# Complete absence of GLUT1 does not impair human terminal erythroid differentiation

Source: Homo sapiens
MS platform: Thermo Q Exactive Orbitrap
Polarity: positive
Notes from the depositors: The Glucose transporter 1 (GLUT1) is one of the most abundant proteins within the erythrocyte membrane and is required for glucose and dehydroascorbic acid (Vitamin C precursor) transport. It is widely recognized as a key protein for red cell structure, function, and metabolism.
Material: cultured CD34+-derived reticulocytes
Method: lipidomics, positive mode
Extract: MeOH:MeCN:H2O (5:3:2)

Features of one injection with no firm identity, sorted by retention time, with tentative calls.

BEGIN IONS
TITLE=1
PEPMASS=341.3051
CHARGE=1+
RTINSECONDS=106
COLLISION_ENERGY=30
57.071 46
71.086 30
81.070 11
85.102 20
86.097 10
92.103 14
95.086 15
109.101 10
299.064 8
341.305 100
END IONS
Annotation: Formula: undetermined. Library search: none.

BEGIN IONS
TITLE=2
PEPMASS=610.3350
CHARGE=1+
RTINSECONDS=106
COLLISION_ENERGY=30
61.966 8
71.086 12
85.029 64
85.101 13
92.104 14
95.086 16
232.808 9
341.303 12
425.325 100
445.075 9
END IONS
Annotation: The ion is C28H53NO11P+. This scan alone may not settle the call.

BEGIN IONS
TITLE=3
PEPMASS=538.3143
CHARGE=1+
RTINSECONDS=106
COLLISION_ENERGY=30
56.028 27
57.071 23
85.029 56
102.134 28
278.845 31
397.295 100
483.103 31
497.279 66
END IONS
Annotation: Tentative composition C25H49NO9P+.

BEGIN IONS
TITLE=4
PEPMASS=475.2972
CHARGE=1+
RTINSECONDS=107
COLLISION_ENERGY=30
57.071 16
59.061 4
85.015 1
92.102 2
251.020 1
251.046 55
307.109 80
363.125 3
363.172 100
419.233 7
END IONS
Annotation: The ion is C28H44O4P+.

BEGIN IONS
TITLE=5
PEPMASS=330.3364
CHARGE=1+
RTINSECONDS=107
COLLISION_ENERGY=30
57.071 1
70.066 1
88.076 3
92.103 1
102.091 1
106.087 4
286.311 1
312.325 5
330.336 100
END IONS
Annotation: The ion is C20H44NO2+. Likely class: Fatty Acyls. (p = 1.00).
Peak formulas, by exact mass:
- 57.071 C4H9+
- 286.311 C18H40NO+
- 330.336 precursor

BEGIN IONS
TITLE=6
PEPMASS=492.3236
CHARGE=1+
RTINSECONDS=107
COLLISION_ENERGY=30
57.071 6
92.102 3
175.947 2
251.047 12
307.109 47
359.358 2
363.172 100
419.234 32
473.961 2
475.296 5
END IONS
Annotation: The ion is C28H47NO4P+. This ion alone may not settle the call.

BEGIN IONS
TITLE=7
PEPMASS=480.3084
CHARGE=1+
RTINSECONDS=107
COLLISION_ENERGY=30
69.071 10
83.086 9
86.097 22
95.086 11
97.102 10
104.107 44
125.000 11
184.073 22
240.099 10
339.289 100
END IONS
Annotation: The ion is C23H47NO7P+. Likely class: Glycerophospholipids. (p = 1.00).
Peak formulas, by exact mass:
- 69.071 C5H9+
- 83.086 C6H11+
- 86.097 C5H12N+
- 95.086 C7H11+
- 97.102 C7H13+
- 104.107 C5H14NO+
- 125.000 C2H6O4P+
- 184.073 C5H15NO4P+

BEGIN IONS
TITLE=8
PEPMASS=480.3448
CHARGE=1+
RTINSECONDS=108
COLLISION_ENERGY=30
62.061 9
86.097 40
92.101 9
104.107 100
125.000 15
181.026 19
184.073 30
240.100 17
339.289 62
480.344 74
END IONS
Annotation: Likely formula C24H50NO6P ([M+H]+, ion C24H51NO6P+). Likely class: Glycerophospholipids. This scan alone may not settle the call. (p = 0.87).
Peak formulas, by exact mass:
- 62.061 C2H8NO+
- 86.097 C5H12N+
- 104.107 C5H14NO+
- 125.000 C2H6O4P+
- 181.026 C5H10O5P+
- 184.073 C5H15NO4P+
- 240.100 C8H19NO5P+
- 480.344 precursor

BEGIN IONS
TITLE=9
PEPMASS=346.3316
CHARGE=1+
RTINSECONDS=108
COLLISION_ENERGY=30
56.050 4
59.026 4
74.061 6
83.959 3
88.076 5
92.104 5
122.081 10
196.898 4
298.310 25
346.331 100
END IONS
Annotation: The ion is C20H44NO3+.

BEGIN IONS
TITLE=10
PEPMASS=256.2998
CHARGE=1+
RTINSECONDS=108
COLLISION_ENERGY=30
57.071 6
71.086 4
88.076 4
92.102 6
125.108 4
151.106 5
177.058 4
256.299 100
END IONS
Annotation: Tentative composition C17H38N+.

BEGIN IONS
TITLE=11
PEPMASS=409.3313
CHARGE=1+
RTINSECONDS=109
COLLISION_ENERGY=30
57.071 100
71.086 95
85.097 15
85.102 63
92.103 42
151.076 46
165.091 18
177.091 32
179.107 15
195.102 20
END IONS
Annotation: Likely formula C25H44O4 ([M+H]+, ion C25H45O4+). (p = 0.74).
Peak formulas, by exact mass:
- 57.071 C4H9+
- 71.086 C5H11+
- 85.102 C6H13+
- 151.076 C9H11O2+
- 165.091 C10H13O2+
- 177.091 C11H13O2+
- 179.107 C11H15O2+
- 195.102 C11H15O3+

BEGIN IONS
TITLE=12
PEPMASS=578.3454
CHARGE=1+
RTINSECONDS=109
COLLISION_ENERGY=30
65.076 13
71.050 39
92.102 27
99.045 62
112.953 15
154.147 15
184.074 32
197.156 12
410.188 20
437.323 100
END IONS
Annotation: The ion is C28H53NO9P+. This scan alone may not settle the call.

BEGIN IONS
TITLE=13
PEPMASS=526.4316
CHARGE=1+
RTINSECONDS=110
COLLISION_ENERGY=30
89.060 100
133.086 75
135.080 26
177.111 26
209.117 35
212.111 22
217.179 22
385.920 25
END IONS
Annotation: Likely formula C27H56O8 ([M+NH4]+, ion C27H60NO8+). Likely class: Organooxygen compounds. This scan alone may not settle the call. (p = 0.86).
Structure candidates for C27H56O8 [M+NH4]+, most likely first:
- 0.29 CCCCCCCCCCCCCOCCOCCOCCOCCOCCOCCOCCO
- 0.07 CC(C)CCCCCCCCCCOCCOCCOCCOCCOCCOCCOCCO
- 0.64 other
Peak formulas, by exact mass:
- 135.080 C9H11O+

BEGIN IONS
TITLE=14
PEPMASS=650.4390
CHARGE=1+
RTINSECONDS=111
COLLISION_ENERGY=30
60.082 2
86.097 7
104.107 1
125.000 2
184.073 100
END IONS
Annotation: Tentatively the lipid PC 25:1;O (C33H65NO9P, [M]+). (p = 0.70).
Peak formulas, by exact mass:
- 86.097 C5H12N+
- 184.073 C5H15NO4P+

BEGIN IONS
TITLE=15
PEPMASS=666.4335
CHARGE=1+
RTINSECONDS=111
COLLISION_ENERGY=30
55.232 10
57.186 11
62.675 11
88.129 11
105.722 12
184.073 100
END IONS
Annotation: Tentative composition C33H65NO10P+. This scan alone may not settle the call. (p = 0.72).
Peak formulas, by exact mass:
- 184.073 C5H15NO4P+

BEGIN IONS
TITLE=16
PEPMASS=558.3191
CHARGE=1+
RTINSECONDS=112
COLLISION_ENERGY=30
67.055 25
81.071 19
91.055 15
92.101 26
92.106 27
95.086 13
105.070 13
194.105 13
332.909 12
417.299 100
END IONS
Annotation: Tentative composition C28H49NO8P+.

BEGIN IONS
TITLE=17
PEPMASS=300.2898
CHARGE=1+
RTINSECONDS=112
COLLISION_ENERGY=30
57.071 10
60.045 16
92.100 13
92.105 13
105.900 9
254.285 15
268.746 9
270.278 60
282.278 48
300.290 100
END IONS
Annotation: The ion is C18H38NO2+.

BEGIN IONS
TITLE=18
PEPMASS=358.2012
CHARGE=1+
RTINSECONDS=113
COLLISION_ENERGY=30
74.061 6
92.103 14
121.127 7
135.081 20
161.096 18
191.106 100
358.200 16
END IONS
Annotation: The ion is C21H28NO4+. This ion alone may not settle the call.

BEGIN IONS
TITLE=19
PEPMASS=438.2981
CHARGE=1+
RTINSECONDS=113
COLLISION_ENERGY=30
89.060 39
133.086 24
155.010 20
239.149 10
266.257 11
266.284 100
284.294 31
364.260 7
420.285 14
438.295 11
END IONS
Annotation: The ion is C21H45NO6P+. This scan alone may not settle the call.

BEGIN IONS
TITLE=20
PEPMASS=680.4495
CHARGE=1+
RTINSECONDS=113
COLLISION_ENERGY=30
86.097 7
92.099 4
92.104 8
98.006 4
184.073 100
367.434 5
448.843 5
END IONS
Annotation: Likely the lipid PC 26:1;O2 (C34H67NO10P, [M]+). (p = 0.71).
Peak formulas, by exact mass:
- 86.097 C5H12N+
- 184.073 C5H15NO4P+

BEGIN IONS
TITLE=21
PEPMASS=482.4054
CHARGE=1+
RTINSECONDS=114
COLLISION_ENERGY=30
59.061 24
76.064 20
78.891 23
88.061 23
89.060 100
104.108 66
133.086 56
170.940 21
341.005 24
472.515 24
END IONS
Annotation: The ion is C25H56NO7+. Likely class: Organooxygen compounds. This scan alone may not settle the call. (p = 0.96)

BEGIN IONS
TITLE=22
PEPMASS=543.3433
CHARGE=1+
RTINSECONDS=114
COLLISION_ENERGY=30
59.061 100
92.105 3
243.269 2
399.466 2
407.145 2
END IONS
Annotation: Tentative composition C31H47N2O6+. This ion alone may not settle the call. (p = 0.58).
Peak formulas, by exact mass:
- 59.061 C2H7N2+

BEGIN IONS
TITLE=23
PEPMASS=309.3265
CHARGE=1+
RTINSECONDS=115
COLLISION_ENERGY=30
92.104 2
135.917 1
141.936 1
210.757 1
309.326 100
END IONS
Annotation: Tentative composition C20H41N2+. This ion alone may not settle the call.

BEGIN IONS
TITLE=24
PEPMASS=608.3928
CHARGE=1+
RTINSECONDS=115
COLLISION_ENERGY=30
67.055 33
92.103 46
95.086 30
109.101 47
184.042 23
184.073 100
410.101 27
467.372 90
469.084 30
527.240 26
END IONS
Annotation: Tentative composition C30H59NO9P+.

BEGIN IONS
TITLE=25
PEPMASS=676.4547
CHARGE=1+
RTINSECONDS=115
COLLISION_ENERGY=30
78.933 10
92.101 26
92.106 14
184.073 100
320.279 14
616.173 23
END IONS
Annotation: Likely formula C35H66NO9P ([M+H]+, ion C35H67NO9P+). Likely class: Glycerophospholipids. (p = 0.86).
Peak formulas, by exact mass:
- 184.073 C5H15NO4P+

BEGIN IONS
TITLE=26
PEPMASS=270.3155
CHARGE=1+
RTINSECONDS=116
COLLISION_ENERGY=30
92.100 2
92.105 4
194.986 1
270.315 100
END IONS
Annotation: Tentative composition C18H40N+.

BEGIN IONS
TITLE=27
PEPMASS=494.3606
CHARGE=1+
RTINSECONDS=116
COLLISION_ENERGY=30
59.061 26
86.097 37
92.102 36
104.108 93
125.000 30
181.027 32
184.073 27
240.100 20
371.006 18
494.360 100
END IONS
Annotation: Tentatively the lipid LPC O-17:1 (C25H52NO6P, [M+H]+). (p = 0.54).
Peak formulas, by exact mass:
- 86.097 C5H12N+
- 104.108 C5H14NO+
- 125.000 C2H6O4P+
- 181.027 C5H10O5P+
- 240.100 C8H19NO5P+
- 494.360 precursor

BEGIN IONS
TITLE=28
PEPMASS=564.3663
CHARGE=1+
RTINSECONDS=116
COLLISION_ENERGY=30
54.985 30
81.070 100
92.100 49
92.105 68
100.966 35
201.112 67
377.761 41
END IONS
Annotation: The ion is C28H55NO8P+. This scan alone may not settle the call.

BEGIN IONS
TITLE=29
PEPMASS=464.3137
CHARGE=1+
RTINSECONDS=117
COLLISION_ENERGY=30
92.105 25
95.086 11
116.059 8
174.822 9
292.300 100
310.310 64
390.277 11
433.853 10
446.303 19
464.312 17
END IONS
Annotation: The ion is C23H47NO6P+.

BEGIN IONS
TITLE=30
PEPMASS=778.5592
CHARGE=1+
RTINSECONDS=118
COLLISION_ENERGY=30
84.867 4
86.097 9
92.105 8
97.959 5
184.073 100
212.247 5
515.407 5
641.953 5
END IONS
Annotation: Tentative composition C41H81NO10P+. This scan alone may not settle the call. (p = 0.78).
Peak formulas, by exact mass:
- 86.097 C5H12N+
- 184.073 C5H15NO4P+

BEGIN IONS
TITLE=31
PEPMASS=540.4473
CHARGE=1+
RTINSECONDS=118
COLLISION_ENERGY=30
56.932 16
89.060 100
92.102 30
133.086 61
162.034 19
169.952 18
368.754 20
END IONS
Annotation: Likely formula C28H58O8 ([M+NH4]+, ion C28H62NO8+). Likely class: Organooxygen compounds. (p = 0.86).
Structure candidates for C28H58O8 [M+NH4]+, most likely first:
- 0.49 CCCCCCCCCCCCCCOCCOCCOCCOCCOCCOCCOCCO
- 0.51 other

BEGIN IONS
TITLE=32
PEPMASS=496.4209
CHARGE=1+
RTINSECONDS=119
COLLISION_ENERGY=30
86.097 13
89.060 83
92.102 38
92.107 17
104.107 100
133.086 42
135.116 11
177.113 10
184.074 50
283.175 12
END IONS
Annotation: Formula: undetermined. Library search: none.

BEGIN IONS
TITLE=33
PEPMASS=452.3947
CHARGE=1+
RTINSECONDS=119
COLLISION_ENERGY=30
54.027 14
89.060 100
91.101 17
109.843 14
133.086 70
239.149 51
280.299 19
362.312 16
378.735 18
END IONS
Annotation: Tentatively CCCCCCCCCCCCCCOCCOCCOCCOCCOCCO or a related isomer (C24H50O6, [M+NH4]+). Likely class: Organooxygen compounds. This scan alone may not settle the call. (p = 0.61).
Structure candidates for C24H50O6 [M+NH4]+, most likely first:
- 0.61 CCCCCCCCCCCCCCOCCOCCOCCOCCOCCO
- 0.39 other

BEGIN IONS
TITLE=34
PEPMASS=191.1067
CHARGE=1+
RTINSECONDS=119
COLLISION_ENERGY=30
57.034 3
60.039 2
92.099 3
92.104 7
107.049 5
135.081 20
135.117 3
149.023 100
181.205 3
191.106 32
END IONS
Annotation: The ion is C12H15O2+. This ion alone may not settle the call. Some main peaks are unassigned, so the spectrum may be mixed. The spectrum may be mixed.
